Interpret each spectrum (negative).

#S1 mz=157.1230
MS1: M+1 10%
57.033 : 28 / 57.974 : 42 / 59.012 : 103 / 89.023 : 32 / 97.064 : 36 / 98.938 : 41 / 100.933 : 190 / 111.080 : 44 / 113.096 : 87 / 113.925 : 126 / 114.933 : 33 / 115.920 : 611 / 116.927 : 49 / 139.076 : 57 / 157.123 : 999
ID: Ion formula probably C9H17O2-. Eluted at 4.1 min. Collision energy 24.

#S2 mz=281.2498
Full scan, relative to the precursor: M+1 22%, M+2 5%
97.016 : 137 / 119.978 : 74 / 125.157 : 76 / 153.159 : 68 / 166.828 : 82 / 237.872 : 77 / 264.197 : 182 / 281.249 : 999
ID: Ion formula probably C18H33O2-. This scan alone may not settle the call. Eluted at 4.1 min. Collision energy 24.

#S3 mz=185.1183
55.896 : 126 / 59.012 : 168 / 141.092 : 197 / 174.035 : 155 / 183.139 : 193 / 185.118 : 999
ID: Ion formula probably C10H17O3-. The spectrum may be mixed. Eluted at 3.9 min. Collision energy 24.

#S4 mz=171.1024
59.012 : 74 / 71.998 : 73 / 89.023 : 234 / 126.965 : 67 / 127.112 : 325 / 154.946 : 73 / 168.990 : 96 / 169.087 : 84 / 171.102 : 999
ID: Ion formula probably C9H15O3-. This scan alone may not settle the call. The spectrum may be mixed. Eluted at 4.1 min. Collision energy 24.

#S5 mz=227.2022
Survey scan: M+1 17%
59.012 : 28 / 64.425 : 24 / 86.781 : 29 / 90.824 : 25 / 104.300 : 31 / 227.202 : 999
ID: Ion formula probably C14H27O2-. This scan alone may not settle the call. Eluted at 4.0 min. Collision energy 24.

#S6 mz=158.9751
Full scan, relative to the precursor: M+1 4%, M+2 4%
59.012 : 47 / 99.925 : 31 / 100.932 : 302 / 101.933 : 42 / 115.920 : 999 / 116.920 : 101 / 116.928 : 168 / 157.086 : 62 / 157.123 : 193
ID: Reads as inorganic or metal-containing ion. Eluted at 3.9 min. Collision energy 24.

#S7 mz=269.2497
57.051 : 72 / 59.012 : 427 <C2H3O2-> / 91.872 : 81 / 112.884 : 78 / 251.258 : 90 / 267.196 : 96 / 269.249 : 999 <C17H33O2- precursor>
ID: Likely formula C17H34O2 ([M-H]-, ion C17H33O2-). This scan alone may not settle the call. The spectrum may be mixed. Eluted at 4.0 min. Collision energy 24.

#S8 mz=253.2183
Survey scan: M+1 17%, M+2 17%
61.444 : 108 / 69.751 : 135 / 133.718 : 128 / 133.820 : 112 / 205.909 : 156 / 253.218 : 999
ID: Ion formula probably C16H29O2-. This scan alone may not settle the call. Eluted at 4.1 min. Collision energy 24.

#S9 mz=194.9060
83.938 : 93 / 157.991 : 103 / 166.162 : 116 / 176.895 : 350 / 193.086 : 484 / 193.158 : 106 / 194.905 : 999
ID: Mass differences fit H2O to 176.895. Formula: undetermined. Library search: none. Eluted at 4.1 min. Collision energy 24.

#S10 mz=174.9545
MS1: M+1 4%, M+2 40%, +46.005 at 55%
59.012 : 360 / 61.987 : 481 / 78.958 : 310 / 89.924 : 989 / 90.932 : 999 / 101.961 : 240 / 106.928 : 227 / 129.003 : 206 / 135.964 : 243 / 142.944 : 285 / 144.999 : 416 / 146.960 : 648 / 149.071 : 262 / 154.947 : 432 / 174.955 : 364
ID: Reads as inorganic or metal-containing ion. Eluted at 4.1 min. Collision energy 24.

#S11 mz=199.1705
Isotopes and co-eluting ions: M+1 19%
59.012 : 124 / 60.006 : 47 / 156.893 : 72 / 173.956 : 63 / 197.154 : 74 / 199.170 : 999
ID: Ion formula probably C12H23O2-. Eluted at 4.0 min. Collision energy 24.

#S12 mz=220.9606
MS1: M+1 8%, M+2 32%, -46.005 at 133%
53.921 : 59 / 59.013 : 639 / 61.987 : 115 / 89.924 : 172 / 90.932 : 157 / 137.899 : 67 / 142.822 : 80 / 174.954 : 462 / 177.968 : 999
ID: Reads as inorganic or metal-containing ion. Eluted at 4.1 min. Collision energy 24.

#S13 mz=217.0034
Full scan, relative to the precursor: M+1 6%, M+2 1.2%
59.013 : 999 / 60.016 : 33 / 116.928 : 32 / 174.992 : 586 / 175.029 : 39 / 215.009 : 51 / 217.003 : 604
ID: Mass differences fit C2H2O to 174.992. Ranked ion formulas (unconfirmed): C5H5N4O4S- (score 0.54, explains 60%); C4H11O6P2- (score 0.42, explains 60%). If right, neutral C5H6N4O4S, [M-H]-. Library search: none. Eluted at 3.9 min. Collision energy 24.

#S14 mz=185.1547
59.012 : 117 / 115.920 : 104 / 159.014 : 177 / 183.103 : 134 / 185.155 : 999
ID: Ion formula probably C11H21O2-. The spectrum may be mixed. Eluted at 4.2 min. Collision energy 24.

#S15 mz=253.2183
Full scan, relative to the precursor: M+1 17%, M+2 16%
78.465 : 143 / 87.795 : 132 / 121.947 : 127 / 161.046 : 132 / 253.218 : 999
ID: Ion formula probably C16H29O2-. This scan alone may not settle the call. Eluted at 3.9 min. Collision energy 24.

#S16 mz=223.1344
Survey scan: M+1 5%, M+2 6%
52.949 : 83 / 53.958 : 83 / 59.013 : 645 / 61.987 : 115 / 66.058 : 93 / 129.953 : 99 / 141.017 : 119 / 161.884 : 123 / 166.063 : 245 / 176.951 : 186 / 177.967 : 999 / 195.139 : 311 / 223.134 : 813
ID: Mass differences fit CO to 195.139. Formula: undetermined. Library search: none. Eluted at 4.1 min. Collision energy 24.

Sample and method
Organism or sample type: Homo sapiens
MS platform: Thermo Q Exactive Orbitrap
Genotype: IFITM3 overexpression
Material: cultured cells
Strain: K562
Sample: group: K562 Oe-IFITM3; chromatography: Reversed phase; ACQUITY UPLC HSS T3 (150 x 2.1mm,1.8um)
Data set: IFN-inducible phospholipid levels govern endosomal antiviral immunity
